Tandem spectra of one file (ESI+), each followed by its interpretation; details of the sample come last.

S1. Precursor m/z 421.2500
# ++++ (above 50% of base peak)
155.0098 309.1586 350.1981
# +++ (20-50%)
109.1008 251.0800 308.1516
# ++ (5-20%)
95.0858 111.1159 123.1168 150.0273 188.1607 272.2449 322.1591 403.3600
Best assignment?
By mass alone: 123.1168 C9H15+, 111.1159 C8H15+, 109.1008 C8H13+, 95.0858 C7H11+. RT 41.4 min.

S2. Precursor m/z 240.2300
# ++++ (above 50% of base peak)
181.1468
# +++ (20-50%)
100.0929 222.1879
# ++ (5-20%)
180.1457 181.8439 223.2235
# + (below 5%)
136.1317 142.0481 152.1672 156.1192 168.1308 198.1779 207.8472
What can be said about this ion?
Tentative composition C15H30NO+. This scan alone may not settle the call. RT 41.5 min.

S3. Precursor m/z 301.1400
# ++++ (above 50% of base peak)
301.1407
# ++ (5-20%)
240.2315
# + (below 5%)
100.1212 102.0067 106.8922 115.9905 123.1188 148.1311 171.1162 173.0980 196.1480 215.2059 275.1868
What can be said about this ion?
Ion formula C16H22NaO4+; adduct and structure open. Another ion of the same compound would help confirm this. RT 41.5 min.

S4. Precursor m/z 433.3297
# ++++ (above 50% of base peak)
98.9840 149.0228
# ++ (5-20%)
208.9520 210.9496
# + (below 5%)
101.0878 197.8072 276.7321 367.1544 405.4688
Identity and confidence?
Tentative composition C27H45O4+. Much of the strong signal is not assigned to this ion. RT 41.9 min.

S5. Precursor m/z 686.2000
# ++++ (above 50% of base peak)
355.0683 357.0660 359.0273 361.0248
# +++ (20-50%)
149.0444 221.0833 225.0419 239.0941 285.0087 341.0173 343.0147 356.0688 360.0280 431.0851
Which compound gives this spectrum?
Likely siloxane background ion. RT 42.0 min.

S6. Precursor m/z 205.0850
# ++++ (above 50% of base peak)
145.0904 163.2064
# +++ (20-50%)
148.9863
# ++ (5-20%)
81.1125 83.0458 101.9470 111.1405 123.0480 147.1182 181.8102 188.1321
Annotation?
Tentative composition C12H13O3+. This scan alone may not settle the call. Much of the strong signal is not assigned to this ion. RT 42.2 min.

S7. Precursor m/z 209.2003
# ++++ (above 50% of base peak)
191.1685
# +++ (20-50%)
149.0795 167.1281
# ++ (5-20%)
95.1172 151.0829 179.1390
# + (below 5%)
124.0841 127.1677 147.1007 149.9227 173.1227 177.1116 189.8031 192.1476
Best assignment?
Ion formula C13H25N2+; adduct and structure open. This scan alone may not settle the call. RT 42.2 min.

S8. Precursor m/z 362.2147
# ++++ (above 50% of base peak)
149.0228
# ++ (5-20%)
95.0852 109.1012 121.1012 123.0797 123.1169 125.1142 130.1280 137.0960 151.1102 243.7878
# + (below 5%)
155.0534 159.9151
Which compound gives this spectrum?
By mass alone: 123.1169 C9H15+, 121.1012 C9H13+, 109.1012 C8H13+, 95.0852 C7H11+. RT 42.5 min.

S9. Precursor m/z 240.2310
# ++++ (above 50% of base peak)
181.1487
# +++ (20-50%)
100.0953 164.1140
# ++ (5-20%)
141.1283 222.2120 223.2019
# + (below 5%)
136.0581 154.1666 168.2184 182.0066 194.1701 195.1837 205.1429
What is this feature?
Tentative composition C15H30NO+. This scan alone may not settle the call. Much of the strong signal is not assigned to this ion. RT 42.6 min.

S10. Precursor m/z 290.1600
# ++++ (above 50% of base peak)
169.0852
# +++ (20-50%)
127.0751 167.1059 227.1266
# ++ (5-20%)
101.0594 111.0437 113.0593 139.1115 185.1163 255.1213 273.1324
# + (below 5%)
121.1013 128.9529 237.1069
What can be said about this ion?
Ion C13H24NO6+, likely [M+NH4]+ of C13H20O6; structure open. RT 42.6 min.
Annotated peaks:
  101.0594 C5H9O2+
  111.0437 C6H7O2+
  113.0593 C6H9O2+
  121.1013 C9H13+
  127.0751 C7H11O2+
  139.1115 C9H15O+
  167.1059 C10H15O2+
  169.0852 C9H13O3+
  185.1163 C10H17O3+
  227.1266 C12H19O4+ (CH5NO2 lost)
  255.1213 C13H19O5+ (H2O + NH3 lost)
  273.1324 C13H21O6+ (NH3 lost)

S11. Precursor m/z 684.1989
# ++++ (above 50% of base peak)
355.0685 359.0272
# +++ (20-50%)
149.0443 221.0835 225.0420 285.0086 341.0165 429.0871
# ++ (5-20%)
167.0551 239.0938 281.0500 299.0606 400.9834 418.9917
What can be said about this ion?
Likely siloxane background ion. RT 42.8 min.

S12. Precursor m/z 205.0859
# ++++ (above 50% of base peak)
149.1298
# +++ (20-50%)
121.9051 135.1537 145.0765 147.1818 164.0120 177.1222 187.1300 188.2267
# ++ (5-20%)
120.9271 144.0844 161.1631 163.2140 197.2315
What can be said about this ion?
Ion formula C12H13O3+; adduct and structure open. This scan alone may not settle the call. Much of the strong signal is not assigned to this ion. RT 43.3 min.

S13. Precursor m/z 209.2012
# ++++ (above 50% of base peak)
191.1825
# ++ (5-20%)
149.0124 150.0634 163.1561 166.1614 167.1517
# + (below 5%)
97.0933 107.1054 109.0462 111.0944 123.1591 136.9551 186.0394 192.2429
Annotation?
Ion formula C13H25N2+; adduct and structure open. This scan alone may not settle the call. Much of the strong signal is not assigned to this ion. RT 43.4 min.

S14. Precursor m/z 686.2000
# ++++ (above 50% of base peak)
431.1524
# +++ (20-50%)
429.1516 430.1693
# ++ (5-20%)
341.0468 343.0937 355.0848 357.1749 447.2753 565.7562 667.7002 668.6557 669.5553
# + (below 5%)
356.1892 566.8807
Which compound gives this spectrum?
Likely siloxane background ion. This scan alone may not settle the call. RT 43.4 min.

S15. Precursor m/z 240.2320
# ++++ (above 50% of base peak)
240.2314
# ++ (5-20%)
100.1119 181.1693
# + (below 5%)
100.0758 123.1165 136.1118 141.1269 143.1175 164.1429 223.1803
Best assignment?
Tentative composition C15H30NO+. RT 43.7 min.

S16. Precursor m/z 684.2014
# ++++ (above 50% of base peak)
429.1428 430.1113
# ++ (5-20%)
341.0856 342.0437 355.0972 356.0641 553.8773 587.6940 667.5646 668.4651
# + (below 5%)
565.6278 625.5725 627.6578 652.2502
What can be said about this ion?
Likely siloxane background ion. This scan alone may not settle the call. RT 44.0 min.

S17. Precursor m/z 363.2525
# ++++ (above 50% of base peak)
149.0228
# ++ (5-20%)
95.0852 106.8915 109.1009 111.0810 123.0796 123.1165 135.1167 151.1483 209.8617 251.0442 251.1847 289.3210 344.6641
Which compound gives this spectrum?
Tentatively Diheptyl phthalate, CCCCCCCOC(=O)c1ccccc1C(=O)OCCCCCCC or a related isomer (C22H34O4, [M+H]+). RT 44.1 min.
Annotated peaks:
  95.0852 C7H11+
  109.1009 C8H13+
  111.0810 C7H11O+
  123.0796 C8H11O+
  123.1165 C9H15+
  135.1167 C10H15+
  149.0228 C8H5O3+
  151.1483 C11H19+

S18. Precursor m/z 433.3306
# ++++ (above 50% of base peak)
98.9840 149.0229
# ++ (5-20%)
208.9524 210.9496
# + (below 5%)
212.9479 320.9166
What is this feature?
Tentative composition C27H45O4+. Much of the strong signal is not assigned to this ion. RT 44.1 min.

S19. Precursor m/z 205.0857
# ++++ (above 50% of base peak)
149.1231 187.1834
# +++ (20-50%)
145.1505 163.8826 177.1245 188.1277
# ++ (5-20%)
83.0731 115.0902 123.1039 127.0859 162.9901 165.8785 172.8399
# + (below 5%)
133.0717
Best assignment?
Ion formula C12H13O3+; adduct and structure open. This scan alone may not settle the call. Much of the strong signal is not assigned to this ion. RT 44.3 min.

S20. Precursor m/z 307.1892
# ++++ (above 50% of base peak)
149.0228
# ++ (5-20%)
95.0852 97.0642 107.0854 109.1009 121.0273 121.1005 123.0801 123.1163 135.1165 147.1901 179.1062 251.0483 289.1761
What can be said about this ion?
Ion C18H27O4+, likely [M+H]+ of C18H26O4; structure open. Likely class: Benzene and substituted derivatives. RT 44.6 min.
Annotated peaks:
  95.0852 C7H11+
  97.0642 C6H9O+
  107.0854 C8H11+
  109.1009 C8H13+
  121.0273 C7H5O2+
  121.1005 C9H13+
  123.0801 C8H11O+
  123.1163 C9H15+
  135.1165 C10H15+
  149.0228 C8H5O3+
  179.1062 C11H15O2+
Candidates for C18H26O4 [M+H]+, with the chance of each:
  0.26 Dipentyl phthalate, CCCCCOC(=O)c1ccccc1C(=O)OCCCCC
  0.74 not listed

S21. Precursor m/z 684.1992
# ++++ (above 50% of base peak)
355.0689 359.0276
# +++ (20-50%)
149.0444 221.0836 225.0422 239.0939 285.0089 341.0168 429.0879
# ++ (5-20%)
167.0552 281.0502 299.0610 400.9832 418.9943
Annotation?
Likely siloxane background ion. RT 44.7 min.

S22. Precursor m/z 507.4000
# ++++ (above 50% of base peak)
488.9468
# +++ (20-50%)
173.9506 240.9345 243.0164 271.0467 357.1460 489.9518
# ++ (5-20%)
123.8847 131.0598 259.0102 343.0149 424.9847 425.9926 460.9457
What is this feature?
Unknown. RT 45.3 min.

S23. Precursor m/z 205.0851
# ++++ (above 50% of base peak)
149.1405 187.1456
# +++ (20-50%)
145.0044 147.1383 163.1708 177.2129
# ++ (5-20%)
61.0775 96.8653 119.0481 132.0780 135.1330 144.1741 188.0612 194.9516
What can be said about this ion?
Ion formula C12H13O3+; adduct and structure open. This scan alone may not settle the call. Much of the strong signal is not assigned to this ion. RT 45.4 min.

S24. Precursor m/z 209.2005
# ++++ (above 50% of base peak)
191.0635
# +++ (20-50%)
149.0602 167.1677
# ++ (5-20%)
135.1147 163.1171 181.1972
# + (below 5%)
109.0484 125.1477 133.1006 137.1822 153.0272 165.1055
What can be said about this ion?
Ion formula C13H25N2+; adduct and structure open. This scan alone may not settle the call. Much of the strong signal is not assigned to this ion. RT 45.5 min.

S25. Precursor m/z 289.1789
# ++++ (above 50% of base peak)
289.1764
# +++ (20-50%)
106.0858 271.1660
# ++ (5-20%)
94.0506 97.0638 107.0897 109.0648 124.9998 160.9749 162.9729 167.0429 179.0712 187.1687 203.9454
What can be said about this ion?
Tentative composition C18H25O3+. This scan alone may not settle the call. RT 45.6 min.

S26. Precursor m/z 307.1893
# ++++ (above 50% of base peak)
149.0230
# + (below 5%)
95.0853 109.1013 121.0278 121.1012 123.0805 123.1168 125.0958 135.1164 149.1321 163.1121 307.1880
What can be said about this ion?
Tentative composition C18H27O4+. Another ion of the same compound would help confirm this. RT 45.7 min.
Annotated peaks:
  95.0853 C7H11+
  109.1013 C8H13+
  121.0278 C7H5O2+
  121.1012 C9H13+
  123.0805 C8H11O+
  149.0230 C8H5O3+
  307.1880 precursor

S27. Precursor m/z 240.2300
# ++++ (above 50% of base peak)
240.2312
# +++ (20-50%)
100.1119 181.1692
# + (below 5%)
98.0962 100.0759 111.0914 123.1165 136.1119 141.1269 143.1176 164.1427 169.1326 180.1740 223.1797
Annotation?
Tentative composition C15H30NO+. RT 46.0 min.
Annotated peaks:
  98.0962 C6H12N+
  100.1119 C6H14N+
  123.1165 C9H15+
  141.1269 C9H17O+ (C6H13N lost)
  240.2312 precursor

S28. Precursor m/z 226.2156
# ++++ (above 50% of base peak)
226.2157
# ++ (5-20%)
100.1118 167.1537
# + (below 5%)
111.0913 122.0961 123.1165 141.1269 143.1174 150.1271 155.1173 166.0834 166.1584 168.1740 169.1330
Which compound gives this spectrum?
Tentative composition C14H28NO+. This spectrum alone may not be enough to confirm it. RT 46.6 min.
Annotated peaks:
  100.1118 C6H14N+
  122.0961 C8H12N+
  123.1165 C9H15+
  141.1269 C9H17O+ (C5H11N lost)
  166.1584 C11H20N+ (C3H8O lost)
  168.1740 C11H22N+ (C3H6O lost)
  226.2157 precursor

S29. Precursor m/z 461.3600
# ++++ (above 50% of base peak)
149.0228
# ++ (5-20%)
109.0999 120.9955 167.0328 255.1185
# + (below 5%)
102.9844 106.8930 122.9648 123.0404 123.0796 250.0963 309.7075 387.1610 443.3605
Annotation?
Ion C29H49O4+, likely [M+H]+ of C29H48O4; structure open. This scan alone may not settle the call. RT 46.7 min.
Annotated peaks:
  109.0999 C8H13+
  123.0796 C8H11O+
  149.0228 C8H5O3+
  167.0328 C8H7O4+
Candidates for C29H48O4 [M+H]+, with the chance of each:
  0.15 1-O-decyl 2-O-undecyl benzene-1,2-dicarboxylate, CCCCCCCCCCCOC(=O)c1ccccc1C(=O)OCCCCCCCCCC
  0.07 1-O-decyl 2-O-(9-methyldecyl) benzene-1,2-dicarboxylate, CCCCCCCCCCOC(=O)c1ccccc1C(=O)OCCCCCCCCC(C)C
  0.03 2-O-(8-methylnonyl) 1-O-undecyl benzene-1,2-dicarboxylate, CCCCCCCCCCCOC(=O)c1ccccc1C(=O)OCCCCCCCC(C)C
  0.75 not listed

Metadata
Source: Homo sapiens
MS platform: LTQ Orbitrap Velos
Run details: method: lipidomics LC-MS/MS, HSST3 column, positive mode; material: primary lung fibroblasts; time: 36 h; treatment: icMERS-CoV infection
Dataset: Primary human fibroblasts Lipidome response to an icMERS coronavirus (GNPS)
